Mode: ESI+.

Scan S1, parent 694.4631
138.1436 8
184.0733 100
185.0818 16 C9H13O4+
276.1213 8
295.2293 7
342.1975 7
343.2206 9
374.2483 7 C26H32NO+
691.3531 7
692.4586 13
Annotation: Tentatively the lipid PC 27:1;O2 (C35H68NO10P, [M+H]+). Estimated probability 0.57. It comes off at 8.2 min.

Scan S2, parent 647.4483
86.1105 6
240.1094 5
257.1169 5 C16H17O3+
296.2310 6
296.2892 5
318.7841 5
335.2174 100 C18H32NaO4+
336.2220 17
337.2332 10 C18H34NaO4+
367.1762 5 C19H27O7+
Annotation: Best ion formula, uncertain: C36H64NaO8+. This scan alone may not settle the call. Estimated probability 0.71. It comes off at 6.3 min.

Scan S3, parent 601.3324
95.0858 11 C7H11+
155.0087 22
173.0157 11
261.0363 12 C6H14O9P+
267.2699 10
335.0682 10
339.6980 8
341.3055 100 C21H41O3+
342.3087 32
343.3109 9
Annotation: Tentatively the lipid LPI 18:0 (C27H53O12P, [M+H]+). Estimated probability 0.70. It comes off at 7.3 min.

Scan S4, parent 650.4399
107.9706 9
112.8897 8
145.1365 8
184.0730 100
185.0785 13
197.1348 8
230.0975 8 C17H12N+
321.1987 7
361.2237 11
648.4081 10
Annotation: Probably PC 25:1;O, C33H64NO9P, as [M+H]+. Estimated probability 0.74. It comes off at 8.0 min.

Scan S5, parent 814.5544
108.0161 6
184.0733 100
184.1014 7
185.0763 12
339.2993 7
392.2460 6
657.5417 6 C42H73O5+ (C2H8NO5P lost)
796.5515 12 C44H79NO9P+ (H2O lost)
800.5082 6
814.5472 10
Annotation: Tentatively the lipid PC 36:4;O2 (C44H80NO10P, [M+H]+). Estimated probability 0.57. It comes off at 8.5 min.

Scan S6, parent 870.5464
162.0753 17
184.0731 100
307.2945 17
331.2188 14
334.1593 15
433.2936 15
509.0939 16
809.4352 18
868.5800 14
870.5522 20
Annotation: Best ion formula, uncertain: C46H81NO12P+. This scan alone may not settle the call. It comes off at 8.3 min.

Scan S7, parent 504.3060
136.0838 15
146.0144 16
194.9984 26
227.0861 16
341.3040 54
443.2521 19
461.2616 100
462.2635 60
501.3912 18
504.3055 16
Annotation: Tentatively the lipid LPE 18:0 (C23H48NO7P, [M+Na]+). It comes off at 7.4 min.

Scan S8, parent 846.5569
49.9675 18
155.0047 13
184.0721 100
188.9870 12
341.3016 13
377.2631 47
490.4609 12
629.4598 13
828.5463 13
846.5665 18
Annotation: Mass differences fit H2O to 828.5463. It comes off at 8.0 min.

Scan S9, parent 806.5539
117.0910 14 C6H13O2+
184.0719 100
185.0744 35
190.9379 16 C4O7P+
295.2945 14
305.9266 14
334.3011 14
385.2146 16
479.9397 14
806.5593 29 C42H81NO11P+ precursor
Annotation: Best ion formula, uncertain: C42H81NO11P+. Estimated probability 0.52. It comes off at 8.8 min.

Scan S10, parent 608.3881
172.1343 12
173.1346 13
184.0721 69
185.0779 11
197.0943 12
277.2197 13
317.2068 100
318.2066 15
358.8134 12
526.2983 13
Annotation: Best ion formula, uncertain: C30H59NO9P+. This scan alone may not settle the call. Much of the strong signal is not assigned to this ion. It comes off at 7.3 min.

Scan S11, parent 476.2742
145.9949 17
195.0023 34 C3H9NaO6P+
226.9480 14
313.2719 24 C19H37O3+ (C2H7NNaO4P lost)
335.2501 17
415.2155 15
423.1597 19
433.2313 100 C19H39NaO7P+ (C2H5N lost)
434.2378 18
476.2685 15
Annotation: Tentatively the lipid LPE 16:0 (C21H44NO7P, [M+Na]+). Estimated probability 0.54. It comes off at 6.8 min.

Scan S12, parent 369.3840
95.0839 10
250.9829 9
305.9960 10
309.2000 10
324.3255 100 C21H42NO+ (C2H7N lost)
324.3649 15
325.3292 15
326.3349 12
335.0501 9
369.3859 17 C23H49N2O+ precursor
Annotation: Ion C23H49N2O+, likely [M+H]+ of C23H48N2O; structure open. Estimated probability 0.74. It comes off at 7.9 min.
Candidates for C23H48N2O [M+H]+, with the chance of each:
- Stearamidopropyl dimethylamine, CCCCCCCCCCCCCCCCCC(=O)NCCCN(C)C, p=0.38
- N-[3-(dimethylamino)propyl]-16-methylheptadecanamide, CC(C)CCCCCCCCCCCCCCC(=O)NCCCN(C)C, p=0.13
- N-[1-(dimethylamino)propan-2-yl]octadecanamide, CCCCCCCCCCCCCCCCCC(=O)NC(C)CN(C)C, p=0.03
- none of these, p=0.46

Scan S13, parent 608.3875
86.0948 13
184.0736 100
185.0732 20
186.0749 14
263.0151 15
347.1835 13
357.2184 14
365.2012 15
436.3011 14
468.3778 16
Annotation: Best ion formula, uncertain: C30H59NO9P+. This scan alone may not settle the call. It comes off at 7.8 min.

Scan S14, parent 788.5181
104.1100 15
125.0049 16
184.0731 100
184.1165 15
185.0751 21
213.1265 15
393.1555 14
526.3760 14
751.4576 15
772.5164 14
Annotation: Best ion formula, uncertain: C43H76NNaO8P+. It comes off at 8.3 min.

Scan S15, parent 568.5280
138.0574 11
184.0748 16
217.0770 10
242.2831 100 C16H36N+
273.1995 10
313.2743 20 C19H37O3+
326.1951 10
401.2137 11
423.1664 14
483.2421 13
Annotation: Best ion formula, uncertain: C35H70NO4+. Estimated probability 0.79. It comes off at 7.2 min.

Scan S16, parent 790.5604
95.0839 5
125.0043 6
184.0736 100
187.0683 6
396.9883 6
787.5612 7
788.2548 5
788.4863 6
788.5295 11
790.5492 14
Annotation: Tentatively the lipid PC 34:2;O2 (C42H80NO10P, [M+H]+). Estimated probability 0.57. It comes off at 8.8 min.

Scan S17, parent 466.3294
81.0696 11 C6H9+
98.9854 17
160.0119 12
192.0439 14
294.3137 100 C20H40N+ (C3H9O6P lost)
295.3159 13
312.3241 22 C20H42NO+ (C3H7O5P lost)
313.3320 10
389.2203 11
409.3252 11
Annotation: Tentatively the lipid LPE O-18:1 (C23H48NO6P, [M+H]+). Estimated probability 0.57. It comes off at 7.6 min.

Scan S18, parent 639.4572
184.8860 10
205.1523 10
271.0318 11
293.2416 9
331.2244 100 C19H32NaO3+
332.2303 31
344.9317 13
357.2299 9
447.3586 11 C30H48NaO+ (C8H16O5 lost)
467.3678 12
Annotation: Best ion formula, uncertain: C38H64NaO6+. This scan alone may not settle the call. Estimated probability 0.77. It comes off at 8.3 min.

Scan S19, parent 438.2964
104.8578 9
155.0096 10 C3H8O5P+
196.1034 8
266.2831 100 C18H36N+ (C3H9O6P lost)
267.2867 12
267.3210 8
268.2917 10
284.2928 20
391.1716 10
438.2941 19 C21H45NO6P+ precursor
Annotation: Best ion formula, uncertain: C21H45NO6P+. Estimated probability 0.81. It comes off at 6.9 min.

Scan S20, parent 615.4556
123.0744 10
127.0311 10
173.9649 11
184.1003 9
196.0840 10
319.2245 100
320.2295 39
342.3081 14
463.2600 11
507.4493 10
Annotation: Best ion formula, uncertain: C36H64NaO6+. This scan alone may not settle the call. It comes off at 7.6 min.

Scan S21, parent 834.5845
174.0303 11 C10H6O3+•
184.0750 100
185.0767 18
372.2821 11
484.2560 19
692.5181 13 C37H75NO8P+ (C7H10O3 lost)
816.5648 13
817.5710 11
832.5621 14
834.5751 14
Annotation: Best ion formula, uncertain: C44H85NO11P+. This scan alone may not settle the call. Estimated probability 0.80. It comes off at 8.0 min.

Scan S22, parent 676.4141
120.9663 11
150.0921 10 C9H12NO+
184.0731 100
185.0730 20
197.0286 10
299.2941 10 C19H39O2+
349.2343 72
349.2972 9
350.2358 28
491.3288 10
Annotation: Best ion formula, uncertain: C34H63NO10P+. This scan alone may not settle the call. Estimated probability 0.79. It comes off at 7.3 min.

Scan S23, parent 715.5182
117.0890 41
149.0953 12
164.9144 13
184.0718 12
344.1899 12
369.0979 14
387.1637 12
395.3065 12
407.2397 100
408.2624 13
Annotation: Not annotated. It comes off at 6.3 min.

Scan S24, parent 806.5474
86.0935 9
99.0792 10
184.0731 100
185.0757 21
256.1899 10 C14H26NO3+
287.0686 9
377.2691 12 C23H37O4+
413.2036 15
509.2594 10
806.5507 14 C42H81NO11P+ precursor
Annotation: Best ion formula, uncertain: C42H81NO11P+. This scan alone may not settle the call. Estimated probability 0.73. It comes off at 8.2 min.

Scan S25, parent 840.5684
104.1068 19 C5H14NO+
184.0721 14
277.1029 6 C8H22O8P+
393.2509 10
473.2515 6 C20H42O10P+
485.2643 21 C25H42O7P+
486.2600 15 C24H41NO7P+
544.3359 100
545.3406 17
546.1826 6
Annotation: Best ion formula, uncertain: C46H83NO10P+. This scan alone may not settle the call. Estimated probability 0.73. It comes off at 7.0 min.

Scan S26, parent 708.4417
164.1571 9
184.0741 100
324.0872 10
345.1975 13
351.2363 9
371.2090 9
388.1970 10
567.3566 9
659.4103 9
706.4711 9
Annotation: No confident match or formula. It comes off at 7.3 min.

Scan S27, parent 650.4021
86.0959 12 C5H12N+
99.0834 12
184.0734 100
186.0775 10
322.2775 13
333.2092 12 C23H27NO+•
367.2257 11 C17H36O6P+
431.7068 9
549.2501 10
650.3925 11
Annotation: Best ion formula, uncertain: C32H61NO10P+. Likely class: Glycerophospholipids. Estimated probability 0.74. It comes off at 7.1 min.

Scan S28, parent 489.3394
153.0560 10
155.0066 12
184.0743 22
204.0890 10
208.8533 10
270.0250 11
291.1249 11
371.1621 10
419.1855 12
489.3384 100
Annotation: Unassigned. It comes off at 6.9 min.

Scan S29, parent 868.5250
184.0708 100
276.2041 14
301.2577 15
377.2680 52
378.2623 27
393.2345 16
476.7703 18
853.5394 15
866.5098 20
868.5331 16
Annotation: Best ion formula, uncertain: C44H80NNaO12P+. This ion alone may not settle the call. Estimated probability 0.67. It comes off at 8.1 min.

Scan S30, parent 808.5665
103.9986 7 C2H2NO4+
104.1081 6
181.8444 6
184.0730 100
185.0747 8
223.1730 7
690.4773 8
691.4733 10 C40H68O7P+ (C2H15NO4 lost)
790.5508 9
808.5646 13 C42H83NO11P+ precursor
Annotation: Ion C42H83NO11P+, likely [M+H]+ of C42H82NO11P; structure open. Likely class: Glycerophospholipids. Estimated probability 0.73. It comes off at 7.8 min.
Candidates, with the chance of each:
- CCCCCCCCCCCCCCCC(=O)OCC(COP(=O)([O-])OCC[N+](C)(C)C)OC(=O)CCCCCCCC1OOC(CCCCCCCC)O1 as [M+H]+, p=0.38
- CCCCCCCCCCCCCCCC(=O)OCC(COP(=O)(O)OCC[N+](C)(C)C)OC(=O)CCCCCCCC1OOOC1CCCCCCCC as [M]+, p=0.05
- none of these, p=0.57

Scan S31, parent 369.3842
171.1085 12
184.0627 10
185.0187 10
195.0139 11
225.1910 10
268.2641 11 C17H34NO+ (C6H15N lost)
324.3262 100 C21H42NO+ (C2H7N lost)
325.3299 18
326.3317 11
369.3810 16 C23H49N2O+ precursor
Annotation: Ion C23H49N2O+, likely [M+H]+ of C23H48N2O; structure open. Estimated probability 0.71. It comes off at 8.5 min.
Candidates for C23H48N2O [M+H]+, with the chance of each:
- Stearamidopropyl dimethylamine, CCCCCCCCCCCCCCCCCC(=O)NCCCN(C)C, p=0.30
- N-[3-(dimethylamino)propyl]-16-methylheptadecanamide, CC(C)CCCCCCCCCCCCCCC(=O)NCCCN(C)C, p=0.17
- none of these, p=0.53

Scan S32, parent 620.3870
184.0736 100
185.0721 14
265.0128 13
283.0181 15
341.3025 14
341.3614 11
342.3029 14
349.2372 15 C21H33O4+
443.2503 26
461.2660 12 C23H42O7P+ (C8H17NO2 lost)
Annotation: Best ion formula, uncertain: C31H59NO9P+. This scan alone may not settle the call. Estimated probability 0.72. It comes off at 7.3 min.

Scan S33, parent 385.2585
77.0383 10 C6H5+
81.0857 11
93.0673 11
95.0878 13
109.0619 13
177.1270 20 C12H17O+
275.2006 12 C18H27O2+ (C3H10O4 lost)
293.2096 100 C18H29O3+ (C3H8O3 lost)
294.2101 17
295.2159 15
Annotation: Best ion formula, uncertain: C21H37O6+. Estimated probability 0.57. It comes off at 6.3 min.

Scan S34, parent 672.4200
93.0750 14
101.1160 18
184.0730 100
185.0782 19
269.1994 14
345.2385 17 C20H34NaO3+
346.2404 17
489.3571 16
490.3552 15
672.4245 36 C33H64NNaO9P+ precursor
Annotation: Best ion formula, uncertain: C33H64NNaO9P+. Estimated probability 0.73. It comes off at 7.9 min.

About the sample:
Source: Mus musculus
Instrument: maXis
Health: healthy
Method: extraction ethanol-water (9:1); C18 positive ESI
Sex: female
Genotype: specific pathogen free
Extract: ethanol-water (9:1)
Project: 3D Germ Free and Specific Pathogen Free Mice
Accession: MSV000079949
